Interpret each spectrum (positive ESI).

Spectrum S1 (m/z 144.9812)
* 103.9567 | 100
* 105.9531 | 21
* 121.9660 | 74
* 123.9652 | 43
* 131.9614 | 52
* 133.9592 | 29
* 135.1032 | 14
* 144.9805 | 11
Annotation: Likely inorganic or metal-containing ion. Elutes at 542 s.

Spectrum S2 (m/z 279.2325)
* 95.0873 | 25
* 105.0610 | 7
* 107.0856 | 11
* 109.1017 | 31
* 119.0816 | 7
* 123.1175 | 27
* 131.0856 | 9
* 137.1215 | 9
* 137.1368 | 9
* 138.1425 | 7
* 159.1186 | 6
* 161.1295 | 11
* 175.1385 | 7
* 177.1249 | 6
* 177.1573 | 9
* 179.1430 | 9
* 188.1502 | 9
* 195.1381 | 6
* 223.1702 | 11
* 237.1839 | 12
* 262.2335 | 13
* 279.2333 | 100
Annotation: Tentative composition C18H31O2+. Elutes at 452 s.

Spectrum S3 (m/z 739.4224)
* 99.0505 | 13
* 109.0930 | 9
* 117.0477 | 13
* 129.0562 | 15 C6H9O3+
* 133.1001 | 10 C10H13+
* 145.0483 | 11 C6H9O4+
* 147.0635 | 17 C6H11O4+
* 157.1006 | 35 C12H13+
* 158.1004 | 10
* 160.1133 | 10
* 163.0561 | 11
* 201.1599 | 9
* 211.0575 | 10
* 253.1940 | 47 C19H25+
* 254.1970 | 20
* 271.1976 | 15
* 593.3336 | 9 C32H49O10+
* 721.3435 | 13
* 721.4186 | 47 C39H61O12+ loss of H2O
* 722.3864 | 12
* 722.4221 | 19
* 739.4243 | 100 precursor
Annotation: Tentative composition C39H63O13+. Elutes at 218 s.

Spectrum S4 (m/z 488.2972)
* 145.1019 | 3 C11H13+
* 197.9682 | 6
* 237.1118 | 4
* 255.0971 | 25 C14H16NaO3+
* 257.1140 | 27 C14H18NaO3+
* 258.1193 | 10
* 260.1208 | 4
* 314.1515 | 5
* 377.1836 | 4
* 412.2785 | 9
* 413.2742 | 8
* 414.2766 | 7
* 415.2675 | 4
* 419.0736 | 5
* 425.1089 | 6
* 430.2802 | 5
* 470.2860 | 3 C26H41NNaO5+ loss of H2O
* 471.2838 | 3
* 472.2169 | 4
* 486.2433 | 5
* 486.2915 | 4
* 488.2971 | 100
Annotation: [M+Na]+ of C26H43NO6; a weak lead is glycocholic acid, CC(CCC(=O)NCC(=O)O)C1CCC2C3C(O)CC4CC(O)CCC4(C)C3CC(O)C12C or something close to it. This ion alone may not settle the call. Elutes at 209 s.

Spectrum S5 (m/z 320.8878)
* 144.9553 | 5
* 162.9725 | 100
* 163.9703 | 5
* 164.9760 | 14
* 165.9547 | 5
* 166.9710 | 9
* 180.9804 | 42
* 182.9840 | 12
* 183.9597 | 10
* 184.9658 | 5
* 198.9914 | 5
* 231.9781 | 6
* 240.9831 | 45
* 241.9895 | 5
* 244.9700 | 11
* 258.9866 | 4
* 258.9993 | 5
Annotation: Likely inorganic or metal-containing ion. Elutes at 103 s.

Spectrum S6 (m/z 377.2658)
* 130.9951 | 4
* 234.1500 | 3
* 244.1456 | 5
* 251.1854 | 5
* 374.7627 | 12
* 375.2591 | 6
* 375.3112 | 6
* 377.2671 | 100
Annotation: Ion formula C21H38NaO4+; adduct and structure open. This ion alone may not settle the call. Elutes at 440 s.

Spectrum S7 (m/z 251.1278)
* 99.0401 | 4
* 103.0559 | 4
* 105.0698 | 6 C8H9+
* 133.0640 | 6 C9H9O+
* 151.0404 | 67 C8H7O3+
* 152.0462 | 6
* 153.0916 | 5 C9H13O2+ loss of C5H6O2
* 161.0584 | 15 C10H9O2+ loss of C4H10O2
* 162.9873 | 4
* 179.0700 | 100 C10H11O3+ loss of C4H8O
* 180.0733 | 15
* 181.0858 | 6 C10H13O3+ loss of C4H6O
* 189.1312 | 5
* 191.1114 | 7
* 197.0820 | 5 C10H13O4+ loss of C4H6
* 209.1176 | 10 C12H17O3+ loss of C2H2O
* 251.1300 | 11 precursor
Annotation: C14H19O4+; most likely C14H18O4 as [M+H]+. No structure assigned. Elutes at 191 s.

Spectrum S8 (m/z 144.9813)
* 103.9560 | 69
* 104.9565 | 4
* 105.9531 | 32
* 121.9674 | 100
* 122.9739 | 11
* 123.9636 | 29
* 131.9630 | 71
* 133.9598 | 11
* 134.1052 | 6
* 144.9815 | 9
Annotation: Likely inorganic or metal-containing ion. Elutes at 506 s.

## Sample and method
Organism listed for the study: Fungi
Instrument: maXis
Study design: A collection of fungal isolates from varied environments profiled by LC-MS on a maXis instrument for the GNPS platform.
Method: maXis
Project: Fungi Collection
